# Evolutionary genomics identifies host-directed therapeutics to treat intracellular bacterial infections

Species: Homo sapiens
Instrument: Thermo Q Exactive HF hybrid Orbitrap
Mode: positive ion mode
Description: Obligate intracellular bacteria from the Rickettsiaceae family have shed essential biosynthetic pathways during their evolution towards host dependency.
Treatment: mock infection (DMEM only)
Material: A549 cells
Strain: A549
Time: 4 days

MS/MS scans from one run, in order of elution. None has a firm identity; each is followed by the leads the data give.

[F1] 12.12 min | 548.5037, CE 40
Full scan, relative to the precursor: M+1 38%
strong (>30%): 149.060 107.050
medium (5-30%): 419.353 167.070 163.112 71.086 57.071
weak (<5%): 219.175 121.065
Likely Irganox 1076, CCCCCCCCCCCCCCCCCCOC(=O)CCc1cc(C(C)(C)C)c(O)c(C(C)(C)C)c1 or a close isomer (C35H62O3, [M+NH4]+). Class: Fatty Acyls.
Possible structures for C35H62O3 [M+NH4]+ (probability): Irganox 1076, CCCCCCCCCCCCCCCCCCOC(=O)CCc1cc(C(C)(C)C)c(O)c(C(C)(C)C)c1, p=82%; none of these, p=18%
Peak formulas, by exact mass: m/z 219.175 C15H23O+; m/z 167.070 C9H11O3+; m/z 163.112 C11H15O+; m/z 149.060 C9H9O2+; m/z 121.065 C8H9O+; m/z 107.050 C7H7O+; m/z 71.086 C5H11+; m/z 57.071 C4H9+

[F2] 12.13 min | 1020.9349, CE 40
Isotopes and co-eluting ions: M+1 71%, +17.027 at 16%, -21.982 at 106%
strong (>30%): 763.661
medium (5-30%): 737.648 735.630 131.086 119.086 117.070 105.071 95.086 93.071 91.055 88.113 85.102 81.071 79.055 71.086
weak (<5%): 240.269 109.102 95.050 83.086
Ion formula probably C67H122NO5+. Another ion of the same compound would help confirm this.

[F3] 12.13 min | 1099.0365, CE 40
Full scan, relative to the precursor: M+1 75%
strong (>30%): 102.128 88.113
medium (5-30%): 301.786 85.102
Ion formula probably C71H136NO6+. This scan alone may not settle the call.
Peak formulas, by exact mass: m/z 85.102 C6H13+

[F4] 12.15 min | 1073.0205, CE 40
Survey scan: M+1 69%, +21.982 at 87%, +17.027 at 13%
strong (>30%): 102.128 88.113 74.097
Ion formula probably C69H134NO6+. This scan alone may not settle the call.

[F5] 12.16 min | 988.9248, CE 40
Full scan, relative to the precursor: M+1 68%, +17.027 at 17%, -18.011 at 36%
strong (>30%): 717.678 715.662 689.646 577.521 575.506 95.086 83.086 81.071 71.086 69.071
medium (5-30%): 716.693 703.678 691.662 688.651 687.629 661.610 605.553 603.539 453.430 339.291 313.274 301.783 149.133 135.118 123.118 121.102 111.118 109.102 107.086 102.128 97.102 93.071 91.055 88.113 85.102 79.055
Ion formula C63H122NO6+; adduct and structure open. Class: Glycerolipids.
Peak formulas, by exact mass: m/z 715.662 C47H87O4+; m/z 691.662 C45H87O4+; m/z 688.651 C41H86NO6+; m/z 605.553 C39H73O4+; m/z 603.539 C39H71O4+; m/z 577.521 C37H69O4+; m/z 575.506 C37H67O4+; m/z 339.291 C21H39O3+; m/z 149.133 C11H17+; m/z 135.118 C10H15+; m/z 123.118 C9H15+; m/z 121.102 C9H13+; m/z 111.118 C8H15+; m/z 109.102 C8H13+; m/z 107.086 C8H11+; m/z 97.102 C7H13+; m/z 95.086 C7H11+; m/z 93.071 C7H9+; m/z 91.055 C7H7+; m/z 85.102 C6H13+; m/z 83.086 C6H11+; m/z 81.071 C6H9+; m/z 79.055 C6H7+; m/z 71.086 C5H11+; m/z 69.071 C5H9+

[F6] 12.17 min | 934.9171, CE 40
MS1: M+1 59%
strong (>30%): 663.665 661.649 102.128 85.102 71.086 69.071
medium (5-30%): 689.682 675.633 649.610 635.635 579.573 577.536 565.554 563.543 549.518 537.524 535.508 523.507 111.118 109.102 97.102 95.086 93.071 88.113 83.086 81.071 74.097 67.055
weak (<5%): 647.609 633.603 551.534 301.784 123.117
Ion formula probably C60H120NO5+.
Peak formulas, by exact mass: m/z 579.573 C38H75O3+; m/z 563.543 C37H71O3+; m/z 123.117 C9H15+; m/z 111.118 C8H15+; m/z 109.102 C8H13+; m/z 97.102 C7H13+; m/z 95.086 C7H11+; m/z 93.071 C7H9+; m/z 85.102 C6H13+; m/z 83.086 C6H11+; m/z 81.071 C6H9+; m/z 71.086 C5H11+; m/z 69.071 C5H9+; m/z 67.055 C5H7+

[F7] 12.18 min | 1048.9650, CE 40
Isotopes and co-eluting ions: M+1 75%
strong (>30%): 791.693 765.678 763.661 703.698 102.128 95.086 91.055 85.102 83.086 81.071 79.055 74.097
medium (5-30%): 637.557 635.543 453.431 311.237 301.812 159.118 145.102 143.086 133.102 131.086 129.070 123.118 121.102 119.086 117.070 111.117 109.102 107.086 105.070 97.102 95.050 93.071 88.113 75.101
By mass alone: 159.118 C12H15+, 145.102 C11H13+, 143.086 C11H11+, 133.102 C10H13+, 129.070 C10H9+, 123.118 C9H15+, 121.102 C9H13+, 119.086 C9H11+, 117.070 C9H9+, 111.117 C8H15+, 109.102 C8H13+, 107.086 C8H11+, 105.070 C8H9+, 102.128 C6H16N+, 97.102 C7H13+, 95.086 C7H11+, 95.050 C6H7O+, 93.071 C7H9+, 91.055 C7H7+, 88.113 C5H14N+, 85.102 C6H13+, 83.086 C6H11+, 81.071 C6H9+, 79.055 C6H7+, 74.097 C4H12N+. Possible markers: 91.055 (benzyl or tropylium). Formula: undetermined. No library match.

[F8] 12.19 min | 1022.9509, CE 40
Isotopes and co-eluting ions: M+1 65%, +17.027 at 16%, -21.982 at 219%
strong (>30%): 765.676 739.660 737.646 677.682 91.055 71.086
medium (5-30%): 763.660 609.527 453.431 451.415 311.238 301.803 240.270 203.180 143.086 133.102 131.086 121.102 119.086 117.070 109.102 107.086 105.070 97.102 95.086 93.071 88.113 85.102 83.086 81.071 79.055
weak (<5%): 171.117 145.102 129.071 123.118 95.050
By mass alone: 143.086 C11H11+, 133.102 C10H13+, 131.086 C10H11+, 121.102 C9H13+, 119.086 C9H11+, 117.070 C9H9+, 109.102 C8H13+, 107.086 C8H11+, 105.070 C8H9+, 97.102 C7H13+, 95.086 C7H11+, 93.071 C7H9+, 91.055 C7H7+, 85.102 C6H13+, 83.086 C6H11+, 81.071 C6H9+, 79.055 C6H7+, 71.086 C5H11+. Possible markers: 91.055 (benzyl or tropylium). Formula: undetermined. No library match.

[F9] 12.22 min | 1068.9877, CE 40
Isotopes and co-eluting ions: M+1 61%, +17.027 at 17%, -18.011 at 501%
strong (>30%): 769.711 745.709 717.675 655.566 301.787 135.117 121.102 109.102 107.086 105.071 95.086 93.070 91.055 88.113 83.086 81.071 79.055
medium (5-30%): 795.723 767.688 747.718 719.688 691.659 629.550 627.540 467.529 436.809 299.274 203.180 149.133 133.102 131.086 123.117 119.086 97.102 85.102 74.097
Ion formula probably C69H130NO6+. Class: Glycerolipids.
Peak formulas, by exact mass: m/z 769.711 C51H93O4+; m/z 627.540 C41H71O4+; m/z 299.274 C22H35+; m/z 203.180 C15H23+; m/z 149.133 C11H17+; m/z 135.117 C10H15+; m/z 133.102 C10H13+; m/z 131.086 C10H11+; m/z 123.117 C9H15+; m/z 121.102 C9H13+; m/z 119.086 C9H11+; m/z 109.102 C8H13+; m/z 107.086 C8H11+; m/z 105.071 C8H9+; m/z 97.102 C7H13+; m/z 95.086 C7H11+; m/z 93.070 C7H9+; m/z 91.055 C7H7+; m/z 85.102 C6H13+; m/z 83.086 C6H11+; m/z 81.071 C6H9+; m/z 79.055 C6H7+

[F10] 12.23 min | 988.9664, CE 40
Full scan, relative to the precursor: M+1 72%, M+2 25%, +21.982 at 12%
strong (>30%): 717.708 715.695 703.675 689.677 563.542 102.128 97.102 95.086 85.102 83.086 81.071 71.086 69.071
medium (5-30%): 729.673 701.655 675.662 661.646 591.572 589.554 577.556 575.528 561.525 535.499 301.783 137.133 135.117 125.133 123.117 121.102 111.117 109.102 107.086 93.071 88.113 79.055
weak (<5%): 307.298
Ion formula probably C64H126NO5+.
Peak formulas, by exact mass: m/z 563.542 C37H71O3+; m/z 137.133 C10H17+; m/z 135.117 C10H15+; m/z 125.133 C9H17+; m/z 123.117 C9H15+; m/z 121.102 C9H13+; m/z 111.117 C8H15+; m/z 109.102 C8H13+; m/z 107.086 C8H11+; m/z 97.102 C7H13+; m/z 95.086 C7H11+; m/z 93.071 C7H9+; m/z 85.102 C6H13+; m/z 83.086 C6H11+; m/z 81.071 C6H9+; m/z 79.055 C6H7+; m/z 71.086 C5H11+; m/z 69.071 C5H9+

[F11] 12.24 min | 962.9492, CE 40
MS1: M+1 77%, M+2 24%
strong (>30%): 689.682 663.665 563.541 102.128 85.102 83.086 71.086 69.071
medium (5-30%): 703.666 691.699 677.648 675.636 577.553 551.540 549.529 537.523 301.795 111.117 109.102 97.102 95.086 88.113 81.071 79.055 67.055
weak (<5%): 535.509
By mass alone: 111.117 C8H15+, 109.102 C8H13+, 102.128 C6H16N+, 97.102 C7H13+, 95.086 C7H11+, 88.113 C5H14N+, 85.102 C6H13+, 83.086 C6H11+, 81.071 C6H9+, 79.055 C6H7+, 71.086 C5H11+, 69.071 C5H9+, 67.055 C5H7+. Formula: undetermined. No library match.

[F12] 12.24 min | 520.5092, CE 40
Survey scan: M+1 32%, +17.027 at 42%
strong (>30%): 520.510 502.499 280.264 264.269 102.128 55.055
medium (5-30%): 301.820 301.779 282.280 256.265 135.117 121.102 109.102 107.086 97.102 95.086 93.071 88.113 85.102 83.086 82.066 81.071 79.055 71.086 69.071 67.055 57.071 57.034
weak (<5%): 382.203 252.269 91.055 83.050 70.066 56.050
Ion formula C34H66NO2+; adduct and structure open.
Peak formulas, by exact mass: m/z 520.510 C34H66NO2+ precursor; m/z 282.280 C18H36NO+; m/z 280.264 C18H34NO+; m/z 256.265 C16H34NO+; m/z 135.117 C10H15+; m/z 121.102 C9H13+; m/z 109.102 C8H13+; m/z 107.086 C8H11+; m/z 102.128 C6H16N+; m/z 97.102 C7H13+; m/z 95.086 C7H11+; m/z 93.071 C7H9+; m/z 91.055 C7H7+; m/z 88.113 C5H14N+; m/z 85.102 C6H13+; m/z 83.086 C6H11+; m/z 83.050 C5H7O+; m/z 82.066 C5H8N+; m/z 81.071 C6H9+; m/z 79.055 C6H7+; m/z 71.086 C5H11+; m/z 70.066 C4H8N+; m/z 69.071 C5H9+; m/z 67.055 C5H7+; m/z 57.071 C4H9+; m/z 57.034 C3H5O+; m/z 56.050 C3H6N+; m/z 55.055 C4H7+

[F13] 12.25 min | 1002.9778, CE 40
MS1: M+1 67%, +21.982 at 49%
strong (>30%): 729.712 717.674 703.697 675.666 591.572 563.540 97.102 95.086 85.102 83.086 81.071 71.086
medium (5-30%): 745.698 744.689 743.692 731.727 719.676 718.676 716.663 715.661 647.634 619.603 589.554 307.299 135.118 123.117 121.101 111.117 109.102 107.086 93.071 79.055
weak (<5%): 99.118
By mass alone: 135.118 C10H15+, 123.117 C9H15+, 121.101 C9H13+, 111.117 C8H15+, 109.102 C8H13+, 107.086 C8H11+, 97.102 C7H13+, 95.086 C7H11+, 93.071 C7H9+, 85.102 C6H13+, 83.086 C6H11+, 81.071 C6H9+, 79.055 C6H7+, 71.086 C5H11+. Formula: undetermined. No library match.

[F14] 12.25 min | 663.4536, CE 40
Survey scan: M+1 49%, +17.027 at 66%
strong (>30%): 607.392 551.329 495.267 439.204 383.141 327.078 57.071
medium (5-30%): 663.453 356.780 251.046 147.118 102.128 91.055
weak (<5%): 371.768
By mass alone: 147.118 C11H15+, 102.128 C6H16N+, 91.055 C7H7+. Formula: undetermined. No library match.

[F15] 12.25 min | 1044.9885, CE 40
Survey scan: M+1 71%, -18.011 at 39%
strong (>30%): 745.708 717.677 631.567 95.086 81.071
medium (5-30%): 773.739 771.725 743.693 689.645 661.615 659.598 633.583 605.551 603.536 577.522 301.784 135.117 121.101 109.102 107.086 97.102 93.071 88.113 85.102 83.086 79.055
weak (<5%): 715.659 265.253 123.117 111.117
Ion formula C67H130NO6+; adduct and structure open.

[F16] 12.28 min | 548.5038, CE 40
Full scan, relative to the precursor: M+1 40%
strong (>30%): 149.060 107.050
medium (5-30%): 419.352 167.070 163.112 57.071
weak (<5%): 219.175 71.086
Likely Irganox 1076, CCCCCCCCCCCCCCCCCCOC(=O)CCc1cc(C(C)(C)C)c(O)c(C(C)(C)C)c1 or a close isomer (C35H62O3, [M+NH4]+). Class: Fatty Acyls.
Possible structures for C35H62O3 [M+NH4]+ (probability): Irganox 1076, CCCCCCCCCCCCCCCCCCOC(=O)CCc1cc(C(C)(C)C)c(O)c(C(C)(C)C)c1, p=82%; none of these, p=18%
Peak formulas, by exact mass: m/z 167.070 C9H11O3+; m/z 163.112 C11H15O+; m/z 149.060 C9H9O2+; m/z 107.050 C7H7O+; m/z 71.086 C5H11+; m/z 57.071 C4H9+
